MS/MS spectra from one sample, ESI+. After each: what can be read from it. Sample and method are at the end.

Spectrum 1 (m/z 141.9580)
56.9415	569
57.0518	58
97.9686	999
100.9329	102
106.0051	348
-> Reads as inorganic or metal-containing ion. Estimated probability 0.80. Observed at 0.4 min.

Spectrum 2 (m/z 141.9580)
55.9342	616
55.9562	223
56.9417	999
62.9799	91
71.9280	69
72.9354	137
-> Reads as inorganic or metal-containing ion. Estimated probability 0.80. Observed at 0.4 min.

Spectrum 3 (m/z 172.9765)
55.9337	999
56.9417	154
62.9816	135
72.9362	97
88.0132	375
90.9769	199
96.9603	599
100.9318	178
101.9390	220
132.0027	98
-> Reads as inorganic or metal-containing ion. Estimated probability 0.80. Observed at 0.4 min.

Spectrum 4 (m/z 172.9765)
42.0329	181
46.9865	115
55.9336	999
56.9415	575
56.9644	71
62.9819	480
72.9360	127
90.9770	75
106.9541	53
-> Reads as inorganic or metal-containing ion. Estimated probability 0.80. Observed at 0.4 min.

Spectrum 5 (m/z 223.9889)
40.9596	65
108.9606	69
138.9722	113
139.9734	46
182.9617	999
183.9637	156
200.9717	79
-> Reads as inorganic or metal-containing ion. A better scan would help confirm this. Estimated probability 0.78. Observed at 0.4 min.

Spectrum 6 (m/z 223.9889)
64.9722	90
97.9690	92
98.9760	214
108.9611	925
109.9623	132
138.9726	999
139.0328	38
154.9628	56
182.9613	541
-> Reads as inorganic or metal-containing ion. Estimated probability 0.80. Observed at 0.4 min.

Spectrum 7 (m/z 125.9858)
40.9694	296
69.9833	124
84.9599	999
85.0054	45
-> Reads as calcium adduct ion (CaC3H4NO2+). Estimated probability 0.75. Observed at 0.4 min.

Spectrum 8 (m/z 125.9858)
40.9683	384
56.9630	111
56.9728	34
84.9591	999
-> Reads as inorganic or metal-containing ion. Estimated probability 0.80. Observed at 0.4 min.

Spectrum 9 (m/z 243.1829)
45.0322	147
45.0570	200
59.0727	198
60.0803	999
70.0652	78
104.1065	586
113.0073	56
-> Small ions: 104.1065 C5H14NO+, 70.0652 C4H8N+, 60.0803 C3H10N+. No confident formula. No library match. Observed at 0.5 min.

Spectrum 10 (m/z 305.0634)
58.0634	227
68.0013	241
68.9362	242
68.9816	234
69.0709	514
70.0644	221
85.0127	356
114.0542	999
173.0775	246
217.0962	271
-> Small ions: 114.0542 C5H8NO2+, 70.0644 C4H8N+, 69.0709 C5H9+. No confident formula. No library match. Observed at 0.6 min.

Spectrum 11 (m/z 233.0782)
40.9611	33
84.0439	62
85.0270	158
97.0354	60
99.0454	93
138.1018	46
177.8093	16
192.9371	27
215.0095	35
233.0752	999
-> Small ions: 138.1018 C7H12N3+, 84.0439 C4H6NO+. No confident formula. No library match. Observed at 0.6 min.

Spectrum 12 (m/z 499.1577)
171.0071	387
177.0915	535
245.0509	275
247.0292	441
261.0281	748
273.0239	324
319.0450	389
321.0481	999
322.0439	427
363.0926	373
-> Tentative composition C21H32KO11+. Another ion of the same compound would help confirm this. Estimated probability 0.64. Observed at 0.7 min.
Peaks:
m/z 177.0915 C11H13O2+
m/z 245.0509 C6H13O10+
m/z 247.0292 C5H11O11+
m/z 273.0239 C10H9O9+
m/z 322.0439 C13H15KO7+•
m/z 363.0926 C14H19O11+

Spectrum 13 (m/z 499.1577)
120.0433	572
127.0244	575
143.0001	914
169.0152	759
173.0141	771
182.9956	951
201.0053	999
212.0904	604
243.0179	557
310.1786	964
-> Tentative composition C21H32KO11+. Another ion of the same compound would help confirm this. Some main peaks are unassigned, so the spectrum may be mixed. Observed at 0.7 min.

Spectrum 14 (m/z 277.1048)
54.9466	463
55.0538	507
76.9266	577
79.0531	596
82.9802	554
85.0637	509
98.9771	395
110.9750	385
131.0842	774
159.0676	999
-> Small ions: 55.0538 C4H7+. No confident formula. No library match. Observed at 0.7 min.

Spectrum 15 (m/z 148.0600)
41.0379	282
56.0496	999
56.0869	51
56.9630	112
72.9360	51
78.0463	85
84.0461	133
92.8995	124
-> Ion C5H10NO4+, likely [M+H]+ of C5H9NO4; structure open. A better scan would help confirm this. Estimated probability 0.81. Observed at 0.7 min.
Structure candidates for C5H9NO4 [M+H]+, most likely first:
35% glutamic acid, NC(CCC(=O)O)C(=O)O
3% 4-amino-4-(dioxiran-3-yl)butanoic acid, NC(CCC(=O)O)C1OO1
3% 4-Hydroxyglutamate semialdehyde, NC(CC(O)C=O)C(=O)O
59% something else
Peaks:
m/z 41.0379 C3H5+
m/z 56.0496 C3H6N+ (C2H4O4 lost)

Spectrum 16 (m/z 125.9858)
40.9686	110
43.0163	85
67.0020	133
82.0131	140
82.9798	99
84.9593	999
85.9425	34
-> Reads as inorganic or metal-containing ion. A better scan would help confirm this. Estimated probability 0.75. Observed at 0.7 min.

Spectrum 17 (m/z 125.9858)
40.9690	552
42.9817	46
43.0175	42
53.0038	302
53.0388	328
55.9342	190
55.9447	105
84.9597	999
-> Reads as inorganic or metal-containing ion. Estimated probability 0.80. Observed at 0.7 min.

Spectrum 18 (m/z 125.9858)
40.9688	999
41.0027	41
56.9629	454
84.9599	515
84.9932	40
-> Reads as inorganic or metal-containing ion. Estimated probability 0.80. Observed at 0.7 min.

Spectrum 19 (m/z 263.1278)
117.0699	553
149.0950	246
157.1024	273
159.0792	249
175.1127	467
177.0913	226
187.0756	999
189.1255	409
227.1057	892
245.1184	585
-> Ion C15H19O4+, likely [M+H]+ of C15H18O4; structure open. Estimated probability 0.72. Observed at 0.7 min.
Peaks:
m/z 117.0699 C9H9+
m/z 149.0950 C10H13O+
m/z 159.0792 C11H11O+
m/z 177.0913 C11H13O2+ (C4H6O2 lost)
m/z 187.0756 C12H11O2+ (C3H8O2 lost)
m/z 227.1057 C15H15O2+ (2 H2O lost)
m/z 245.1184 C15H17O3+ (H2O lost)

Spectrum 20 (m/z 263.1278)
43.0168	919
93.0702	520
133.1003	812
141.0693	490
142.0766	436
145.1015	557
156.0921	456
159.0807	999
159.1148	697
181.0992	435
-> Small ions: 145.1015 C11H13+, 141.0693 C11H9+, 133.1003 C10H13+, 93.0702 C7H9+, 43.0168 C2H3O+. No confident formula. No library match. Observed at 0.7 min.

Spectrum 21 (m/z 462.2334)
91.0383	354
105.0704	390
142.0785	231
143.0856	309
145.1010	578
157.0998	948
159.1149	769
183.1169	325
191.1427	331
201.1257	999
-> Ion C21H36NO10+, likely [M+NH4]+ of C21H32O10; structure open. Estimated probability 0.80. Observed at 0.7 min.
Peaks:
m/z 91.0383 C3H7O3+
m/z 105.0704 C8H9+
m/z 142.0785 C11H10+•
m/z 143.0856 C11H11+
m/z 145.1010 C11H13+
m/z 157.0998 C12H13+
m/z 183.1169 C14H15+
m/z 191.1427 C13H19O+
m/z 201.1257 C14H17O+

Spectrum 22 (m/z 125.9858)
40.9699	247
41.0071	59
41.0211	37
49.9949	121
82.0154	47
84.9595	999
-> Reads as inorganic or metal-containing ion. Estimated probability 0.80. Observed at 0.7 min.

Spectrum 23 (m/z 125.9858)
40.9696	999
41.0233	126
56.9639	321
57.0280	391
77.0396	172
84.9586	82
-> Reads as inorganic or metal-containing ion. Estimated probability 0.80. Observed at 0.7 min.

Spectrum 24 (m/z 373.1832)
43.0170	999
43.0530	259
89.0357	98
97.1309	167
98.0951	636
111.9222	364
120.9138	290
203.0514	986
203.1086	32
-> Ion C16H30NaO8+, likely [M+Na]+ of C16H30O8; structure open. A better scan would help confirm this. Estimated probability 0.93. Observed at 0.8 min.
Peaks:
m/z 43.0170 C2H3O+
m/z 43.0530 C3H7+
m/z 203.0514 C6H12NaO6+

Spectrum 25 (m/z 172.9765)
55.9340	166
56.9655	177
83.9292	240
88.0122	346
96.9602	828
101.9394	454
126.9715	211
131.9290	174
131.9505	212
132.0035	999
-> Reads as inorganic or metal-containing ion. Estimated probability 0.80. Observed at 0.8 min.

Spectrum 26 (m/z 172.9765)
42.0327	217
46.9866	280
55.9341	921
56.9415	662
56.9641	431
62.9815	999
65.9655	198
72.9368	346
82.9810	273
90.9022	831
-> Reads as inorganic or metal-containing ion. Estimated probability 0.80. Observed at 0.8 min.

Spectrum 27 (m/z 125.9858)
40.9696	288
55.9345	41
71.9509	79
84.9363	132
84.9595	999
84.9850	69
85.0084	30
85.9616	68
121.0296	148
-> Reads as inorganic or metal-containing ion. Estimated probability 0.80. Observed at 0.8 min.

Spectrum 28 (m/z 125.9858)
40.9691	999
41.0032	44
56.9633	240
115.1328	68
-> Reads as inorganic or metal-containing ion. Estimated probability 0.80. Observed at 0.8 min.

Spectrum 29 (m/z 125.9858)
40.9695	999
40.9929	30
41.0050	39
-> Reads as inorganic or metal-containing ion. A better scan would help confirm this. Estimated probability 0.76. Observed at 0.8 min.

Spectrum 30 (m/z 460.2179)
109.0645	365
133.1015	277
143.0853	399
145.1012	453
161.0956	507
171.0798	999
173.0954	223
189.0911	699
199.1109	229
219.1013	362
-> Ion C21H34NO10+, likely [M+NH4]+ of C21H30O10; structure open. Estimated probability 0.86. Observed at 0.8 min.
Peaks:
m/z 109.0645 C7H9O+
m/z 133.1015 C10H13+
m/z 143.0853 C11H11+
m/z 145.1012 C11H13+
m/z 161.0956 C11H13O+
m/z 171.0798 C12H11O+
m/z 173.0954 C12H13O+
m/z 189.0911 C12H13O2+
m/z 199.1109 C14H15O+
m/z 219.1013 C13H15O3+

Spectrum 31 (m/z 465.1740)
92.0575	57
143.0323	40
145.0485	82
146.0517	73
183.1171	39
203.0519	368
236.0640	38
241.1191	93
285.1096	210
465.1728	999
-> Tentative composition C21H30NaO10+. Estimated probability 0.83. Observed at 0.9 min.
Peaks:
m/z 143.0323 C4H8NaO4+
m/z 145.0485 C6H9O4+
m/z 183.1171 C14H15+
m/z 203.0519 C6H12NaO6+
m/z 236.0640 C10H13NaO5+•
m/z 241.1191 C14H18NaO2+
m/z 285.1096 C15H18NaO4+
m/z 465.1728 precursor

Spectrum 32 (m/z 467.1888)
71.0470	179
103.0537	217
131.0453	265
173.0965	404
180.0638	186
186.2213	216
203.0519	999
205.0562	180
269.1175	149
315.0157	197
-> Tentative composition C21H32NaO10+. Estimated probability 0.57. Observed at 0.9 min.
Peaks:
m/z 103.0537 C8H7+
m/z 131.0453 C7H8NaO+
m/z 173.0965 C12H13O+
m/z 203.0519 C6H12NaO6+

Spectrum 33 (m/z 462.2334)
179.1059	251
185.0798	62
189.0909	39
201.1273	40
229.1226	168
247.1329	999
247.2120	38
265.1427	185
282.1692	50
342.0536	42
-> Ion C21H36NO10+, likely [M+NH4]+ of C21H32O10; structure open. Estimated probability 0.76. Observed at 0.9 min.
Peaks:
m/z 179.1059 C11H15O2+
m/z 185.0798 C9H13O4+
m/z 201.1273 C14H17O+
m/z 229.1226 C15H17O2+
m/z 247.1329 C15H19O3+
m/z 265.1427 C15H21O4+
m/z 282.1692 C15H24NO4+

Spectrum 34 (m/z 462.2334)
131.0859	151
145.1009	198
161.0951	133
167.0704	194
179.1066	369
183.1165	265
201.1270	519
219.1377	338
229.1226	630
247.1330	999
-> Ion C21H36NO10+, likely [M+NH4]+ of C21H32O10; structure open. Estimated probability 0.78. Observed at 0.9 min.
Peaks:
m/z 131.0859 C10H11+
m/z 145.1009 C11H13+
m/z 161.0951 C11H13O+
m/z 167.0704 C9H11O3+
m/z 179.1066 C11H15O2+
m/z 183.1165 C14H15+
m/z 201.1270 C14H17O+
m/z 219.1377 C14H19O2+
m/z 229.1226 C15H17O2+
m/z 247.1330 C15H19O3+

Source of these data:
Sample origin: Thapsia garganica
Preparation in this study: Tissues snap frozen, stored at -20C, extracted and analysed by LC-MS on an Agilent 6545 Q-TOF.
Dataset: Thapsia Chemical Defense
